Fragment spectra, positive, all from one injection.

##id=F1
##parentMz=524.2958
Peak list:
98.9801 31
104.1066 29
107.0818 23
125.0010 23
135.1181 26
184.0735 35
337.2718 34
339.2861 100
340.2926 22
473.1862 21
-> Tentative composition C24H47NO9P+. This scan alone may not settle the call. It comes off at 405 s.

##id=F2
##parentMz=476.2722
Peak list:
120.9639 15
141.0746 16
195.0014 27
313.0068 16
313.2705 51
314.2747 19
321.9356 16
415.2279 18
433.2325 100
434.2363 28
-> Tentatively the lipid LPE 16:0 (C21H44NO7P, [M+Na]+). It comes off at 406 s.

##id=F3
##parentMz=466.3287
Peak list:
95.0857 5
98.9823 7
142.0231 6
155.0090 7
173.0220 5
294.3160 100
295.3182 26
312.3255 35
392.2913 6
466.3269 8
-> Tentatively the lipid LPE O-18:1 (C23H48NO6P, [M+H]+). This scan alone may not settle the call. Confidence 0.69. It comes off at 457 s.
Peaks:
m/z 95.0857 C7H11+
m/z 173.0220 C3H10O6P+
m/z 294.3160 C20H40N+
m/z 312.3255 C20H42NO+
m/z 392.2913 C20H43NO4P+ (loss of C3H6O2)
m/z 466.3269 C23H49NO6P+ precursor

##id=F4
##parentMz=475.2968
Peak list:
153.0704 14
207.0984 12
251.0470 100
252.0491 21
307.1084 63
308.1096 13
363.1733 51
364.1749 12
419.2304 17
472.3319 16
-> C28H44O4P+; most likely C28H43O4P as [M+H]+. No structure assigned. Likely class: Organic phosphoric acids and derivatives. Confidence 0.75. It comes off at 521 s.
Ranked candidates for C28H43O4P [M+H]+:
0.21 CC(C)(C)CC(C)(C)c1ccc(OP(=O)(O)Oc2ccc(C(C)(C)CC(C)(C)C)cc2)cc1
0.14 bis(4-tert-butylphenyl) 2-ethylhexyl phosphate, CCCCC(CC)COP(=O)(Oc1ccc(C(C)(C)C)cc1)Oc1ccc(C(C)(C)C)cc1
0.10 bis(2,4-ditert-butylphenyl) hydrogen phosphate, CC(C)(C)c1ccc(OP(=O)(O)Oc2ccc(C(C)(C)C)cc2C(C)(C)C)c(C(C)(C)C)c1
0.08 bis(4-octylphenyl) hydrogen phosphate, CCCCCCCCc1ccc(OP(=O)(O)Oc2ccc(CCCCCCCC)cc2)cc1
0.47 something else
Peaks:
m/z 153.0704 C12H9+
m/z 251.0470 C12H12O4P+
m/z 307.1084 C16H20O4P+
m/z 363.1733 C20H28O4P+

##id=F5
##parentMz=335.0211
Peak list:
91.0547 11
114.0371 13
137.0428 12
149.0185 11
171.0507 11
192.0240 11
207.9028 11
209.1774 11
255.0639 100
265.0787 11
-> Tentative composition C15H11O7S+. It comes off at 242 s.

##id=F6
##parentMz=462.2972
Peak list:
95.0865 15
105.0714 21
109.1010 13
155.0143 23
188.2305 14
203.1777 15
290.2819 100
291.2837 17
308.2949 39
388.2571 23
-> Tentative composition C23H45NO6P+. This scan alone may not settle the call. It comes off at 404 s.

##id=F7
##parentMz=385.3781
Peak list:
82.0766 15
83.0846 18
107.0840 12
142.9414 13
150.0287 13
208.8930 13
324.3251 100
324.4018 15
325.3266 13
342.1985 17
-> Tentative composition C23H49N2O2+. Some main peaks are unassigned, so the spectrum may be mixed. It comes off at 464 s.

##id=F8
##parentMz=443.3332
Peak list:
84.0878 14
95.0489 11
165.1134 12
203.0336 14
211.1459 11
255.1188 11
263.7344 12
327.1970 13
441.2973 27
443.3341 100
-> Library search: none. Formula: undetermined. It comes off at 474 s.

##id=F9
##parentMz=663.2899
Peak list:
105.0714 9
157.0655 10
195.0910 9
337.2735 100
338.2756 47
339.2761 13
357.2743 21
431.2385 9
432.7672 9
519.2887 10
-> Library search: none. Formula: undetermined. It comes off at 380 s.

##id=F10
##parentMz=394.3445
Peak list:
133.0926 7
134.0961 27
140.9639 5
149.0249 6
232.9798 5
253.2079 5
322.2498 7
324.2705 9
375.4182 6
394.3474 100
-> Ion formula C28H44N+; adduct and structure open. This scan alone may not settle the call. It comes off at 640 s.

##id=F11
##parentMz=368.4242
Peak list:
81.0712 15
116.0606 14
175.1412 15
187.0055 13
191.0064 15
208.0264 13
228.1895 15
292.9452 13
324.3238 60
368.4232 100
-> Tentative composition C25H54N+. This scan alone may not settle the call. Some main peaks are unassigned, so the spectrum may be mixed. It comes off at 557 s.

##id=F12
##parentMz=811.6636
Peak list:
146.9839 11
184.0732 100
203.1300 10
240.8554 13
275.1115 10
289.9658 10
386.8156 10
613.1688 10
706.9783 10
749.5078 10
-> Tentatively the lipid SM 42:3;O2 (C47H91N2O6P, [M+H]+). This scan alone may not settle the call. Confidence 0.67. It comes off at 579 s.
Peaks:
m/z 146.9839 C4H4O4P+
m/z 184.0732 C5H15NO4P+

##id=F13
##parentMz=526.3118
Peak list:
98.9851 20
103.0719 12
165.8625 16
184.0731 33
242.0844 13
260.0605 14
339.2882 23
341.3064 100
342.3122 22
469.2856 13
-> Tentatively the lipid LPS 18:0 (C24H48NO9P, [M+H]+). Confidence 0.58. It comes off at 434 s.
Peaks:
m/z 98.9851 H4O4P+
m/z 184.0731 C5H15NO4P+
m/z 339.2882 C21H39O3+
m/z 341.3064 C21H41O3+

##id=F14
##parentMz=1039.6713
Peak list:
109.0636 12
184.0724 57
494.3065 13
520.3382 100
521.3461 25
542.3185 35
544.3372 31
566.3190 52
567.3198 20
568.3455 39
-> Tentative composition C52H101N2O14P2+. This ion alone may not settle the call. Some main peaks are unassigned, so the spectrum may be mixed. It comes off at 392 s.

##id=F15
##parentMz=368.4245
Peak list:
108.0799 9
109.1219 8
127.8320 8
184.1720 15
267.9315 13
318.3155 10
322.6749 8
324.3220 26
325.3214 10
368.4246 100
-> Tentative composition C25H54N+. This scan alone may not settle the call. It comes off at 588 s.

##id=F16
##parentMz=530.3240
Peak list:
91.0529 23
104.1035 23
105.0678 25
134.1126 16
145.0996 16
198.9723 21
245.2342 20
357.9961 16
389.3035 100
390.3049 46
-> Tentative composition C27H49NO7P+. It comes off at 419 s.

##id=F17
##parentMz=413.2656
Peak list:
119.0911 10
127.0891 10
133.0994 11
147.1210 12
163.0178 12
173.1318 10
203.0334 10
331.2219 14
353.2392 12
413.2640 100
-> Tentative composition C24H38NaO4+. This scan alone may not settle the call. It comes off at 364 s.

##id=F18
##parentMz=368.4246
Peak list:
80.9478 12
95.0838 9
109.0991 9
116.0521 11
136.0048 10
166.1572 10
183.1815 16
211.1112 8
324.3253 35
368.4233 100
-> Tentative composition C25H54N+. It comes off at 619 s.

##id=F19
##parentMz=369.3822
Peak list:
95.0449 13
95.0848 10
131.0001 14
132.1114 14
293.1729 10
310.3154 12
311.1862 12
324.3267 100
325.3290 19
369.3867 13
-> Tentative composition C23H49N2O+. Confidence 0.68. It comes off at 473 s.
Ranked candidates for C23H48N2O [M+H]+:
0.47 Stearamidopropyl dimethylamine, CCCCCCCCCCCCCCCCCC(=O)NCCCN(C)C
0.07 N-[3-(dimethylamino)propyl]-16-methylheptadecanamide, CC(C)CCCCCCCCCCCCCCC(=O)NCCCN(C)C
0.46 something else
Peaks:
m/z 95.0848 C7H11+
m/z 324.3267 C21H42NO+ (loss of C2H7N)
m/z 369.3867 C23H49N2O+ precursor

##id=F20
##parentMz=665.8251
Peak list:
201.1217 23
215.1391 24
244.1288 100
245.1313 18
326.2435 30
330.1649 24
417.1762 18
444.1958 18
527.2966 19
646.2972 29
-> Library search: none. Formula: undetermined. It comes off at 219 s.

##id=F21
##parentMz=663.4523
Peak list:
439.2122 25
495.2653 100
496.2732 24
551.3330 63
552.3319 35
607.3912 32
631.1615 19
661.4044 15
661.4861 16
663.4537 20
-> C42H64O4P+; most likely C42H63O4P as [M+H]+. No structure assigned. It comes off at 581 s.

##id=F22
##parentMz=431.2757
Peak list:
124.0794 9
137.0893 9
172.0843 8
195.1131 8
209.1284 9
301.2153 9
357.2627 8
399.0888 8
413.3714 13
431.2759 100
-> Tentative composition C24H40NaO5+. This ion alone may not settle the call. It comes off at 340 s.

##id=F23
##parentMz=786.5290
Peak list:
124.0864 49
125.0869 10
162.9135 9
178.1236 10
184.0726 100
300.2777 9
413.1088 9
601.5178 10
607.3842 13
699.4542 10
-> Tentative composition C42H77NO10P+. Likely class: Glycerophospholipids. Confidence 0.58. It comes off at 596 s.
Peaks:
m/z 178.1236 C11H16NO+
m/z 184.0726 C5H15NO4P+
m/z 601.5178 C39H69O4+

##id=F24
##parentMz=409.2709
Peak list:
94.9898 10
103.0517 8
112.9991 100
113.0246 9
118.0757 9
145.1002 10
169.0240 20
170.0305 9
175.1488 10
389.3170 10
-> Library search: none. Formula: undetermined. By mass alone: 169.0240 C6H5N2O4+. It comes off at 490 s.

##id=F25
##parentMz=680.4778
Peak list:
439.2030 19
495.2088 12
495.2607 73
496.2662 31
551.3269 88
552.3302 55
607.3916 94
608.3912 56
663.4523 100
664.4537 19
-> Likely Tris(2,4-di-tert-butylphenyl)phosphate, CC(C)(C)c1ccc(OP(=O)(Oc2ccc(C(C)(C)C)cc2C(C)(C)C)Oc2ccc(C(C)(C)C)cc2C(C)(C)C)c(C(C)(C)C)c1 (C42H63O4P, [M+NH4]+). Likely class: Organic phosphoric acids and derivatives. Confidence 0.82. It comes off at 592 s.
Ranked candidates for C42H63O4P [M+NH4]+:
0.82 Tris(2,4-di-tert-butylphenyl)phosphate, CC(C)(C)c1ccc(OP(=O)(Oc2ccc(C(C)(C)C)cc2C(C)(C)C)Oc2ccc(C(C)(C)C)cc2C(C)(C)C)c(C(C)(C)C)c1
0.18 something else
Peaks:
m/z 439.2030 C26H32O4P+
m/z 551.3269 C34H48O4P+
m/z 607.3916 C38H56O4P+ (loss of C4H11N)
m/z 663.4523 C42H64O4P+ (loss of NH3)

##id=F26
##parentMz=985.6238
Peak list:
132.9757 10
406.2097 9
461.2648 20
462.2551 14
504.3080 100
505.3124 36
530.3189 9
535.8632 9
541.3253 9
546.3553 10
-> Tentative composition C46H96N2NaO14P2+. This scan alone may not settle the call. Confidence 0.77. It comes off at 446 s.

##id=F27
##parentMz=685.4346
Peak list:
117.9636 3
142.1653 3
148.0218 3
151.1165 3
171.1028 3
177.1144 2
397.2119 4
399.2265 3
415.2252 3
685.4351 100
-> Ion formula C42H63NaO4P+; adduct and structure open. This ion alone may not settle the call. It comes off at 582 s.

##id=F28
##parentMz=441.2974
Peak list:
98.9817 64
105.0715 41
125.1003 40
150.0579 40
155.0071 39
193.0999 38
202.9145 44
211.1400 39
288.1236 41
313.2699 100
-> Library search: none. Formula: undetermined. It comes off at 477 s.

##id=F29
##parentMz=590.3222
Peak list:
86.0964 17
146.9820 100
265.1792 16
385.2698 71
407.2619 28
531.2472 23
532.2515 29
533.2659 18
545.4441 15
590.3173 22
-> Tentatively the lipid LPC 22:6 (C30H50NO7P, [M+Na]+). Confidence 0.58. It comes off at 394 s.
Peaks:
m/z 86.0964 C5H12N+
m/z 146.9820 C2H5NaO4P+
m/z 265.1792 C16H25O3+
m/z 531.2472 C27H41NaO7P+ (loss of C3H9N)
m/z 533.2659 C27H43NaO7P+ (loss of C3H7N)
m/z 590.3173 C30H50NNaO7P+ precursor

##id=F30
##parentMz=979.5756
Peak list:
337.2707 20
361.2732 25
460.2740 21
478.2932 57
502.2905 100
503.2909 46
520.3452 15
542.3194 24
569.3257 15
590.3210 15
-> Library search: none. Formula: undetermined. It comes off at 395 s.

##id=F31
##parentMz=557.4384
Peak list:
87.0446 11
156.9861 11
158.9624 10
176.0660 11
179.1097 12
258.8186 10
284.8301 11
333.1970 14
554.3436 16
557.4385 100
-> Tentative composition C30H62NaO7+. This ion alone may not settle the call. It comes off at 611 s.

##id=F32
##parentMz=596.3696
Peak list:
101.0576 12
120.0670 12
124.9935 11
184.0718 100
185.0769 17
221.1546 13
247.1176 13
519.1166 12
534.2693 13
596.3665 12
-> Ion formula C32H55NO7P+; adduct and structure open. This scan alone may not settle the call. It comes off at 416 s.

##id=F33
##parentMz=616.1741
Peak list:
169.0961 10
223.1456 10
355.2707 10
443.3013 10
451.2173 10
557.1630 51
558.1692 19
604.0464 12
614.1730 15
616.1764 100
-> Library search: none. Formula: undetermined. It comes off at 386 s.

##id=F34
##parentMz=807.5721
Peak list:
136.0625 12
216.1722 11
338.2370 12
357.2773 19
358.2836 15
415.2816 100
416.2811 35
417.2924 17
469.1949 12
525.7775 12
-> Tentative composition C48H80NaO8+. Confidence 0.88. It comes off at 346 s.
Peaks:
m/z 415.2816 C24H40NaO4+

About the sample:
Organism: Mus musculus
Mass spectrometer: maXis
Preparation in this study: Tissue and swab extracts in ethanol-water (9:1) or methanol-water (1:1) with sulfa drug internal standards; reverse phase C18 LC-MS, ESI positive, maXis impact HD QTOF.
Sample: method: extraction ethanol-water (9:1); C18 positive ESI; health: healthy; genotype: specific pathogen free; extract: ethanol-water (9:1); sex: female
Dataset: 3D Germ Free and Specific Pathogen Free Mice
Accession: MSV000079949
